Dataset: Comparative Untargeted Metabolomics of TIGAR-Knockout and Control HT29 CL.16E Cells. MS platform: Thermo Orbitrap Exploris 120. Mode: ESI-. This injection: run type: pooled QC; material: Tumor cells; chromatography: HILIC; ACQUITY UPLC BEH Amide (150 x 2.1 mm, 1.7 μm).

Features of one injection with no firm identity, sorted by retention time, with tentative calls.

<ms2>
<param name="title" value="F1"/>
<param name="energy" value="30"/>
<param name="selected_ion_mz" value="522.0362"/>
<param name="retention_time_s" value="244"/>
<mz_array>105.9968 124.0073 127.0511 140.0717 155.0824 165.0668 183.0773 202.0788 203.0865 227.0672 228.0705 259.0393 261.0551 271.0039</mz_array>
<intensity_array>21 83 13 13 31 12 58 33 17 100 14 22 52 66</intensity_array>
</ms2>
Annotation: Unassigned. The spectrum may be mixed.

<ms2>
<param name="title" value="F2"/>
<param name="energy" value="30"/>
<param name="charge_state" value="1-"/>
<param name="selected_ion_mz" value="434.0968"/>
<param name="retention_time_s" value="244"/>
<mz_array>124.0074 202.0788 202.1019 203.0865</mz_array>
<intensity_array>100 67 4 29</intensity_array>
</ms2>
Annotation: Tentative formulas, best first: C23H17FN3O3S- 0.59. If right, neutral C23H18FN3O3S, [M-H]-.

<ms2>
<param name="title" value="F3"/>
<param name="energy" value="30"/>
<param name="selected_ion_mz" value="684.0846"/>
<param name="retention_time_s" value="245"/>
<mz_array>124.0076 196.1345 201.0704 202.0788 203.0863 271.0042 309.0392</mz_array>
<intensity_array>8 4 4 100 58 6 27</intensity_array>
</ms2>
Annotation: Tentative formulas, best first: C22H28N3O18P2- 0.79. If right, neutral C22H29N3O18P2, [M-H]-.

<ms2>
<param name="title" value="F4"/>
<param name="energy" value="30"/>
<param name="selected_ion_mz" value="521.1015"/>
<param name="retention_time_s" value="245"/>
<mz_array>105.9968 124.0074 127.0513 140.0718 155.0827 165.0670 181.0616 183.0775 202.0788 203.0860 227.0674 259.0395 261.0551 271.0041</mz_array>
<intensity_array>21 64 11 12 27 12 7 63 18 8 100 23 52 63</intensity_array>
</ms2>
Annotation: Tentative formulas, best first: C18H25N4O10S2- 0.59. If right, neutral C18H26N4O10S2, [M-H]-. Assuming C18H25N4O10S2-: assigned ions: 183.0775 C8H11N2O3-, 181.0616 C8H9N2O3-, 165.0670 C8H9N2O2-, 155.0827 C7H11N2O2-, 140.0718 C7H10NO2-, 127.0513 C5H7N2O2-, 124.0074 C2H6NO3S-, 105.9968 C2H4NO2S-.

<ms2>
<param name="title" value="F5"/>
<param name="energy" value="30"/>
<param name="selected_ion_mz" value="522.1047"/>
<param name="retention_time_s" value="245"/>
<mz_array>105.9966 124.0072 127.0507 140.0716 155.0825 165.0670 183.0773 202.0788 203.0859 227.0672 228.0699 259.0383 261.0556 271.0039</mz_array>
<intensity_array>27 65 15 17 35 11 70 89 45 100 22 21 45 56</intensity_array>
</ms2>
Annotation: Unassigned.

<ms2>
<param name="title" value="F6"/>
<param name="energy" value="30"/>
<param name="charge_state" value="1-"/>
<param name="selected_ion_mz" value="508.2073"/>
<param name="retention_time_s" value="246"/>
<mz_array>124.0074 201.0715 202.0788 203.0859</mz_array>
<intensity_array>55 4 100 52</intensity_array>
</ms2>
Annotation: Tentative formulas, best first: C28H31FN3O3S- 0.61. If right, neutral C28H32FN3O3S, [M-H]-. The spectrum may be mixed.

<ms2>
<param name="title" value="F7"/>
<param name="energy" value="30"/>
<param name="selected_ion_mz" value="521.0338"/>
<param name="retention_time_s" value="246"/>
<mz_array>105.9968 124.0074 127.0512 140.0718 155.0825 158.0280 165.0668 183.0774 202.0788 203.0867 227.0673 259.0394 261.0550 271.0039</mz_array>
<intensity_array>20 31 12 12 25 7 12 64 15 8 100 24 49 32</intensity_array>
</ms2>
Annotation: No confident match or formula. The spectrum may be mixed.

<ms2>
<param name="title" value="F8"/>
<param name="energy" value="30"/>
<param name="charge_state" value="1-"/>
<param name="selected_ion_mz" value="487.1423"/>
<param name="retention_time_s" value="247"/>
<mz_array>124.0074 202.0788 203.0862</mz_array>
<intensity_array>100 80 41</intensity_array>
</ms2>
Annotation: Tentative formulas, best first: C17H31N2O10S2- 0.13.

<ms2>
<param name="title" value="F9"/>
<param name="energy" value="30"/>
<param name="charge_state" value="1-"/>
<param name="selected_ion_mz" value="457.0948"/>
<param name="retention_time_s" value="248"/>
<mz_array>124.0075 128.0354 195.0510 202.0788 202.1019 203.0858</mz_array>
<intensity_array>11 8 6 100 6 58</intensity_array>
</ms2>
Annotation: Tentative formulas, best first: C17H22N4O7PS- 0.24.

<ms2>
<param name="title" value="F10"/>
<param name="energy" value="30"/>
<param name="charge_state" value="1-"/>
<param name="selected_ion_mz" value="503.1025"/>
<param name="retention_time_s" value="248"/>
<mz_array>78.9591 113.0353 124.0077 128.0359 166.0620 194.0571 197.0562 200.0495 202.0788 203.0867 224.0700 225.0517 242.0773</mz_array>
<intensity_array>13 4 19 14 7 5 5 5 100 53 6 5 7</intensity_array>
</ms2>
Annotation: Reads as copper adduct ion (CuC18H32O10S-). (p = 0.61)

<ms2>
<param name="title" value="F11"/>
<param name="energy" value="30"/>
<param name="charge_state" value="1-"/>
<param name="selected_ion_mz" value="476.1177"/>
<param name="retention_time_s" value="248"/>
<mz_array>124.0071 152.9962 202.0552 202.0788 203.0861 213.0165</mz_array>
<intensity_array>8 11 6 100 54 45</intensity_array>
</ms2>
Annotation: No annotation.

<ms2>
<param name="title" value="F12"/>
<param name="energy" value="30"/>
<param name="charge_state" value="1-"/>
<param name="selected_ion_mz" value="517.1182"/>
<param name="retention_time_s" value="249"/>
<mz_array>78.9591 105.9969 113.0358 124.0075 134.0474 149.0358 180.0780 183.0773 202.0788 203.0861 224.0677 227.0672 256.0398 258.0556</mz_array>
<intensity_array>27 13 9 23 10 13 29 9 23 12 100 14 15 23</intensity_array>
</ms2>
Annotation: Tentative formulas, best first: C26H21N4O6S- 0.13.

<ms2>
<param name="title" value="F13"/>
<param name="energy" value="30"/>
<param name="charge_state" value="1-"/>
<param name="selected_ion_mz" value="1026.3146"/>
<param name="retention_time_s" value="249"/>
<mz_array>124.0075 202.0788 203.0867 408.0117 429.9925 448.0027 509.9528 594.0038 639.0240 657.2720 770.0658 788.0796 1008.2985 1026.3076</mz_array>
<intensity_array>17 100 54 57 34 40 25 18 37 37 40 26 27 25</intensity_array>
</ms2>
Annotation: Likely Palmityl-CoA, CCCCCCCCCCCCCCCC(=O)SCCNC(=O)CCNC(=O)C(O)C(C)(C)COP(=O)(O)OP(=O)(O)OCC1OC(n2cnc3c(N)ncnc32)C(O)C1OP(=O)(O)O or a close isomer (C37H66N7O17P3S, [M+Na-2H]-). Another ion of the same compound would help confirm this. (p = 0.82).
Peaks: 770.0658 C22H32N5NaO16P3S-; 1026.3076 C37H64N7NaO17P3S- (precursor)

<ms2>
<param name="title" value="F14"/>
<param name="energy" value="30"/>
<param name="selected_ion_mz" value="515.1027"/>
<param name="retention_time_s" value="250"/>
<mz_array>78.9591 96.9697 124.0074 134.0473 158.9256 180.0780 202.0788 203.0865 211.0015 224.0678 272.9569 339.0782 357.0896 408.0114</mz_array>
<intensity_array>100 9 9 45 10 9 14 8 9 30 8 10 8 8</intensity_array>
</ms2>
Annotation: Ion formula probably C18H23N6O8S2-. A better scan would help confirm this. Much of the strong signal is not assigned to this ion. The spectrum may be mixed.

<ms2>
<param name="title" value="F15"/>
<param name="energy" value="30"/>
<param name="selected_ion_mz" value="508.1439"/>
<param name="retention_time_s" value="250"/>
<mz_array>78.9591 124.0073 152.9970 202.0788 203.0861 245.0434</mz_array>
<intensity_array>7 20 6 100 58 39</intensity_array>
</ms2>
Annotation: Tentative formulas, best first: C17H35NO10PS2- 0.09. The spectrum may be mixed.

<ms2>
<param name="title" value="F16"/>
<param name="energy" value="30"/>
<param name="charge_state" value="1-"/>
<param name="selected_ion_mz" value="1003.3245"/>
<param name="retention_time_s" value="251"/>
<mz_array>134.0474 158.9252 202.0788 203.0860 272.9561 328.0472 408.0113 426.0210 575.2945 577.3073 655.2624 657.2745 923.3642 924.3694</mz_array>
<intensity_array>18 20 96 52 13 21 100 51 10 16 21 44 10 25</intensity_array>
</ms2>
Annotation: Tentatively CCCCCCCCCCCCC=CCC(=O)SCCNC(=O)CCNC(=O)C(O)C(C)(C)COP(=O)(O)OP(=O)(O)OCC1OC(n2cnc3c(N)ncnc32)C(O)C1OP(=O)(O)O or a related isomer (C37H64N7O17P3S, [M-H]-). Likely class: Fatty Acyls. The selected precursor is its M+1 isotope peak. (p = 0.52)

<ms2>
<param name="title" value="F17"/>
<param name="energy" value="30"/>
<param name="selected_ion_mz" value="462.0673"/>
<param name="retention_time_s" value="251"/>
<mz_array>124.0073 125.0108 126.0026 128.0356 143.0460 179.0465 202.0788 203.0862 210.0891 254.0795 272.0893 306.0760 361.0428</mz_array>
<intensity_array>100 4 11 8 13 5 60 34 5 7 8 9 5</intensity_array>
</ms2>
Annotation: No annotation. The spectrum may be mixed.

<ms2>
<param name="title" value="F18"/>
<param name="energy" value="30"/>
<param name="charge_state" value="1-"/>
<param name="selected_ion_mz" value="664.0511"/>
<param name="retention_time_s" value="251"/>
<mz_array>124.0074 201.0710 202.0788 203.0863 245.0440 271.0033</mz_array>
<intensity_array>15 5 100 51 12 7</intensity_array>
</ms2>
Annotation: Tentative formulas, best first: C18H23N3O22P- 0.12.

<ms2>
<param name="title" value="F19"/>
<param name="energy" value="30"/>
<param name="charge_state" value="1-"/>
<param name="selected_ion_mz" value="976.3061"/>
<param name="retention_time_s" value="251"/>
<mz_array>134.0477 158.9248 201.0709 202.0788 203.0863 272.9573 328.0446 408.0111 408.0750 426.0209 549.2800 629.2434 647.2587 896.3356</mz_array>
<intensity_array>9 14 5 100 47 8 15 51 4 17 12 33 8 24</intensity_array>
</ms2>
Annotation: Ion C35H61N7O17P3S-, likely [M-H]- of C35H62N7O17P3S; structure open. Likely class: Fatty Acyls. (p = 0.85).
Chance of each structure for C35H62N7O17P3S [M-H]-: myristoylCoA, CCCCCCCCCCCCCC(=O)SCCNC(=O)CCNC(=O)C(O)C(C)(C)COP(=O)(O)OP(=O)(O)OCC1OC(n2cnc3c(N)ncnc32)C(O)C1OP(=O)(O)O (15%); 12-methyltridecanoyl-CoA, CC(C)CCCCCCCCCCC(=O)SCCNC(=O)CCNC(=O)C(O)C(C)(C)COP(=O)(O)OP(=O)(O)OCC1OC(n2cnc3c(N)ncnc32)C(O)C1OP(=O)(O)O (5%); CCCCC(C)CCCCCCCC(=O)SCCNC(=O)CCNC(=O)C(O)C(C)(C)COP(=O)(O)OP(=O)(O)OCC1OC(n2cnc3c(N)ncnc32)C(O)C1OP(=O)(O)O (3%); CCCCCC(C)CCCCCCC(=O)SCCNC(=O)CCNC(=O)C(O)C(C)(C)COP(=O)(O)OP(=O)(O)OCC1OC(n2cnc3c(N)ncnc32)C(O)C1OP(=O)(O)O (3%); other (74%)
Peaks: 134.0477 C5H4N5-

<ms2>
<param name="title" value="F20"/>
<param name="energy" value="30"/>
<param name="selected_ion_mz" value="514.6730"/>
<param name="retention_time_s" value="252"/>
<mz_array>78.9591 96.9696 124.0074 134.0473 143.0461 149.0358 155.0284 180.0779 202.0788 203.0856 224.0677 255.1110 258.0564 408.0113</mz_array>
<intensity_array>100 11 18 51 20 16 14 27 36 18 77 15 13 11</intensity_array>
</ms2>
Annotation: Unknown. The spectrum may be mixed.

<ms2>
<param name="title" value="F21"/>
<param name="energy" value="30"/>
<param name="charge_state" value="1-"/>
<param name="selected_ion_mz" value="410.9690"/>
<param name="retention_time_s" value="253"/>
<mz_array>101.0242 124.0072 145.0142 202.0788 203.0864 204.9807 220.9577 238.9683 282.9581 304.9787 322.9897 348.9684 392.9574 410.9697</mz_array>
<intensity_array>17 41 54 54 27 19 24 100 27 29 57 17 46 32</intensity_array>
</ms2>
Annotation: Not annotated.

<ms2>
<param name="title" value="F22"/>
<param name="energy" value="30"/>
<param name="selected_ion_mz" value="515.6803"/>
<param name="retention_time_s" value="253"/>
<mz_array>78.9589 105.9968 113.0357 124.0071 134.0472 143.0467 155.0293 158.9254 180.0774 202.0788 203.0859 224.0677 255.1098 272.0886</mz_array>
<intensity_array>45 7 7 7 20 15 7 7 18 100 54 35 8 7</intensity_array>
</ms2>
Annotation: Unassigned. The spectrum may be mixed.

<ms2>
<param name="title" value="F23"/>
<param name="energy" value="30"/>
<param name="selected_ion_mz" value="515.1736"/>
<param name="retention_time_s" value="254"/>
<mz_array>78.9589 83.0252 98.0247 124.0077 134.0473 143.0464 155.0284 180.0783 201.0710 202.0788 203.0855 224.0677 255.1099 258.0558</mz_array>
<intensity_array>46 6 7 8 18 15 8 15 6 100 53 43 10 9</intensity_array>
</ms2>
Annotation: Not annotated. The spectrum may be mixed.

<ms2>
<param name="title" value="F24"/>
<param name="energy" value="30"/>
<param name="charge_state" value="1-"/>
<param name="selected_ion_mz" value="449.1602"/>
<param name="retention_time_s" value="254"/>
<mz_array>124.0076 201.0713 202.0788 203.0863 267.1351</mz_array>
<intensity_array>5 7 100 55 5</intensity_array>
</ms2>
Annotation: Tentative formulas, best first: C18H29N2O9S- 0.33.

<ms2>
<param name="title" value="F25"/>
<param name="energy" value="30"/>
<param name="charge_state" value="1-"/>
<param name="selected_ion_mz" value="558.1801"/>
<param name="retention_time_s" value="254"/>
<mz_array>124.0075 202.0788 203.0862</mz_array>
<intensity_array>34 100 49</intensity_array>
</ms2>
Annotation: Tentative formulas, best first: C28H32NO9S- 0.79. If right, neutral C28H33NO9S, [M-H]-.

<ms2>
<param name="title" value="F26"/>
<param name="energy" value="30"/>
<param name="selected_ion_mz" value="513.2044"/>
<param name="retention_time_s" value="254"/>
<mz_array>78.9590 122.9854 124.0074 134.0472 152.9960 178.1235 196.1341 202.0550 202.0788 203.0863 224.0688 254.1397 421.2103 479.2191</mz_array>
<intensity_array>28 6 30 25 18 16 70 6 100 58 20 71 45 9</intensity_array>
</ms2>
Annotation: Tentative formulas, best first: C20H38N2O9PS- 0.27.

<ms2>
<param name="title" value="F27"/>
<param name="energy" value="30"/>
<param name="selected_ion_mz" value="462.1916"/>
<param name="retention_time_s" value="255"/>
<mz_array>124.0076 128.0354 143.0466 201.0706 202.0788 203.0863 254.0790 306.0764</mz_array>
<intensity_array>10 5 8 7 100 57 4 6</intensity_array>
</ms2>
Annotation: Tentative formulas, best first: C19H32N3O8S- 0.67. If right, neutral C19H33N3O8S, [M-H]-. Assuming C19H32N3O8S-: fragment formulas: 306.0764 C10H16N3O6S-, 254.0790 C10H12N3O5-, 143.0466 C5H7N2O3-, 128.0354 C5H6NO3-, 124.0076 C2H6NO3S-.

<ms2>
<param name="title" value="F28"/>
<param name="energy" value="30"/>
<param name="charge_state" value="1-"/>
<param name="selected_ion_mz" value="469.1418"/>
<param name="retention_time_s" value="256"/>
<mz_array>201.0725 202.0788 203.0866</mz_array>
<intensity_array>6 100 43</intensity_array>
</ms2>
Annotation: Tentative formulas, best first: C24H22FN2O7- 0.29.

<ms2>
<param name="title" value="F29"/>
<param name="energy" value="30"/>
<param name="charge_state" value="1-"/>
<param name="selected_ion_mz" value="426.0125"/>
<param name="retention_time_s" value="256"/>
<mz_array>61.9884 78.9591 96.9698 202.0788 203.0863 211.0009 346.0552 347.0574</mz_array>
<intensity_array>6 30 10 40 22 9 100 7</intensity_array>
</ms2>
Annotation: [M-H]- of C10H14N5O10PS, probably Adenosine 5'-phosphosulfate, Nc1ncnc2c1ncn2C1OC(COP(=O)(O)OS(=O)(=O)O)C(O)C1O. Likely class: Purine nucleotides. (p = 0.73).
Chance of each structure for C10H14N5O10PS [M-H]-: Adenosine 5'-phosphosulfate, Nc1ncnc2c1ncn2C1OC(COP(=O)(O)OS(=O)(=O)O)C(O)C1O (73%); other (27%)
Peaks: 78.9591 O3P- metaphosphate; 96.9698 H2O4P- dihydrogen phosphate; 211.0009 C5H8O7P-; 346.0552 C10H13N5O7P- from *OP(=O)(O)OCC1OC(n2cnc3c(N)ncnc32)C(O)C1O
